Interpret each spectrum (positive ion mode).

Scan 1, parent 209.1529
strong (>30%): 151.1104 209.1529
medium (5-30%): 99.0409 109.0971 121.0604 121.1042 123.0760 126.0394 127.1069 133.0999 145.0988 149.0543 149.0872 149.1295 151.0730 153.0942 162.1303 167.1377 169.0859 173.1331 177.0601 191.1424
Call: Ion formula C13H21O2+; adduct and structure open. RT 165 s.

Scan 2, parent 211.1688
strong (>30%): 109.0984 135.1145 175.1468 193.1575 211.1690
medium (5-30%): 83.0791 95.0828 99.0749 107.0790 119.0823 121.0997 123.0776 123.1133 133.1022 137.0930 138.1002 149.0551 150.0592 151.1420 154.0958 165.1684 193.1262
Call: Ion formula C13H23O2+; adduct and structure open. A better scan would help confirm this. Some main peaks are unassigned, so the spectrum may be mixed. RT 167 s.

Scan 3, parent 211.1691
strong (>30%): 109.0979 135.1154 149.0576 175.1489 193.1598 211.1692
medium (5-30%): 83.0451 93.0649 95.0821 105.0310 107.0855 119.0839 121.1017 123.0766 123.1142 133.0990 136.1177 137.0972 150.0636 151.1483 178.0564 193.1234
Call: Ion formula C13H23O2+; adduct and structure open. Possibly formed in the source. RT 168 s.

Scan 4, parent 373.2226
strong (>30%): 211.1688 [C13H23O2+]
medium (5-30%): 109.0986 119.0829 135.1139 175.1469 [C13H19+] 193.1582 [C13H21O+] 212.1730
weak (<5%): 133.0979 137.0946 194.1617
Call: [M+H]+ of C19H32O7; a weak lead is CC1=C(CCC(C)OC2OC(CO)C(O)C(O)C2O)C(C)(C)CC(=O)C1 or something close to it. Class: Fatty Acyls. Confidence 0.56. RT 168 s.
Ranked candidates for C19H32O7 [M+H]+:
- CC1=C(CCC(C)OC2OC(CO)C(O)C(O)C2O)C(C)(C)CC(=O)C1 56%
- something else 44%

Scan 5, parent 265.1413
strong (>30%): 265.1420 [C15H21O4+ precursor]
medium (5-30%): 209.1165 [C12H17O3+ (C3H4O lost)]
weak (<5%): 95.0682 99.0435 [C5H7O2+] 123.1102 125.0531 138.0573 141.0519 143.0819 161.0463 167.1117 168.0683 177.1482 181.0566 207.0990 [C12H15O3+ (C3H6O lost)] 210.1186 211.0839 231.1365 247.1341 [C15H19O3+ (H2O lost)] 249.1608 255.1413 263.1276
Call: Ion C15H21O4+, likely [M+H]+ of C15H20O4; structure open. A better scan would help confirm this. Confidence 0.76. RT 169 s.
Ranked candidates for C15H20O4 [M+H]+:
- Cc1cc(O)c(C)c2c1OC(C)(CCC(=O)O)CC2 28%
- Gamma-CEHC, Cc1c(O)cc2c(c1C)OC(C)(CCC(=O)O)CC2 24%
- Cc1cc2c(c(C)c1O)CCC(C)(CCC(=O)O)O2 3%
- something else 45%

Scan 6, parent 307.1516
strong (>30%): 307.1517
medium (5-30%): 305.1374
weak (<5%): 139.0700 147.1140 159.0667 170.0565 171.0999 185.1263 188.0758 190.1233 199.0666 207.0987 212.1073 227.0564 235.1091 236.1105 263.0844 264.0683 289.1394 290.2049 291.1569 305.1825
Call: Tentative composition C15H24NaO5+. RT 170 s.

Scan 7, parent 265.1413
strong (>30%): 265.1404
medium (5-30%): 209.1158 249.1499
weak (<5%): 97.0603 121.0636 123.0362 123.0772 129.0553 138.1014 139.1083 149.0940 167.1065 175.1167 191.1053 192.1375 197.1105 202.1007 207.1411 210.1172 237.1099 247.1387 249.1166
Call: Ion formula C15H21O4+; adduct and structure open. A better scan would help confirm this. RT 170 s.

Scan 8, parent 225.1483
strong (>30%): 207.1381 [C13H19O2+ (H2O lost)] 225.1493 [C13H21O3+ precursor]
medium (5-30%): 95.0842 [C7H11+] 101.0915 107.0835 [C8H11+] 123.0775 135.0791 [C9H11O+ (C4H10O2 lost)] 137.0940 [C9H13O+ (C4H8O2 lost)] 139.0738 [C8H11O2+ (C5H10O lost)] 147.1167 [C11H15+ (C2H6O3 lost)] 149.0960 [C10H13O+ (C3H8O2 lost)] 151.0703 151.1087 163.1159 165.1256 [C11H17O+ (C2H4O2 lost)] 166.1384 191.1043 [C12H15O2+ (CH6O lost)] 208.1404 209.1553
weak (<5%): 83.0454 155.1013 167.1125
Call: Tentative composition C13H21O3+. Confidence 0.84. RT 170 s.

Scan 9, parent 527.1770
strong (>30%): 181.0483 [C9H9O4+]
medium (5-30%): 182.0525 185.0798 [C9H13O4+] 199.0601 [C9H11O5+] 325.0918 [C15H17O8+] 343.1035 [C15H19O9+]
weak (<5%): 344.1059
Call: [M+H]+ of C24H30O13; a weak lead is COc1cc(C(=O)OCC2OC(Oc3cc(OC)c(OC)c(OC)c3)C(O)C(O)C2O)cc(OC)c1O or something close to it. Class: Tannins. Confidence 0.53. RT 171 s.
Ranked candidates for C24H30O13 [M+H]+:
- COc1cc(C(=O)OCC2OC(Oc3cc(OC)c(OC)c(OC)c3)C(O)C(O)C2O)cc(OC)c1O 12%
- COc1cc(OC)c(OC2OC(COC(=O)c3cc(OC)c(O)c(OC)c3)C(O)C(O)C2O)c(OC)c1 (in silico) 4%
- something else 84%

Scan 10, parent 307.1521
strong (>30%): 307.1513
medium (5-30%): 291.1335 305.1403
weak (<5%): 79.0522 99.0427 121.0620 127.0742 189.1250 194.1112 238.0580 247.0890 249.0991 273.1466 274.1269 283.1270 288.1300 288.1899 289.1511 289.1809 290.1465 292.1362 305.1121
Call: Tentative composition C15H24NaO5+. A better scan would help confirm this. RT 171 s.

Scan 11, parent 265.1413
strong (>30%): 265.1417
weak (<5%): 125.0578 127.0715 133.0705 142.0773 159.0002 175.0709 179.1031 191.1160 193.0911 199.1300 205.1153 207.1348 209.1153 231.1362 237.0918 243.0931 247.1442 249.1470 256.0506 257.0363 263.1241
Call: Ion formula C15H21O4+; adduct and structure open. A better scan would help confirm this. RT 172 s.

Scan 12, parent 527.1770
strong (>30%): 181.0484 [C9H9O4+]
medium (5-30%): 182.0527 185.0801 [C9H13O4+] 199.0595 [C9H11O5+] 325.0943 343.1041 [C15H19O9+]
weak (<5%): 265.1403 [C15H21O4+] 524.1481
Call: [M+H]+ of C24H30O13; a weak lead is COc1cc(C(=O)OCC2OC(Oc3cc(OC)c(OC)c(OC)c3)C(O)C(O)C2O)cc(OC)c1O or something close to it. Class: Tannins. Confidence 0.53. RT 173 s.
Ranked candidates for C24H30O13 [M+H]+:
- COc1cc(C(=O)OCC2OC(Oc3cc(OC)c(OC)c(OC)c3)C(O)C(O)C2O)cc(OC)c1O 12%
- COc1cc(OC)c(OC2OC(COC(=O)c3cc(OC)c(O)c(OC)c3)C(O)C(O)C2O)c(OC)c1 (in silico) 4%
- something else 84%

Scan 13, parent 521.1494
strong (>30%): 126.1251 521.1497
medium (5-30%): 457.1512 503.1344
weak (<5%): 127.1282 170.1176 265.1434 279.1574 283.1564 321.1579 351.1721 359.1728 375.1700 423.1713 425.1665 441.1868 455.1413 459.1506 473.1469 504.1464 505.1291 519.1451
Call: Neutral losses: H2O to 503.1344, H3PO4 to 423.1713. No confident formula. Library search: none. RT 173 s.

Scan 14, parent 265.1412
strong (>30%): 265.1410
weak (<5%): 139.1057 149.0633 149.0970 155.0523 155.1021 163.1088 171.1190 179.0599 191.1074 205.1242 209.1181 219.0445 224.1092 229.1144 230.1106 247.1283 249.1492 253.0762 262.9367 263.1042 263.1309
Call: Tentative composition C15H21O4+. A better scan would help confirm this. RT 173 s.

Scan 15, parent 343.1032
strong (>30%): 163.0734 [C10H11O2+] 181.0497 [C9H9O4+]
medium (5-30%): 137.0565 141.0875 167.1044 [C10H15O2+] 181.0927 183.1060 195.1295 205.1192 208.0900 220.1154 248.1692 267.0914 307.1888 309.1718 311.1886 325.0952 326.1024 341.1636 341.1874 341.2643 343.1012 [C15H19O9+ precursor]
Call: Tentative composition C15H19O9+. A better scan would help confirm this. Confidence 0.77. RT 173 s.

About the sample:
Sample origin: Homo sapiens
Acquired on: maXis
Clinical group: healthy
Material: skin
Title: DrugMetabolism
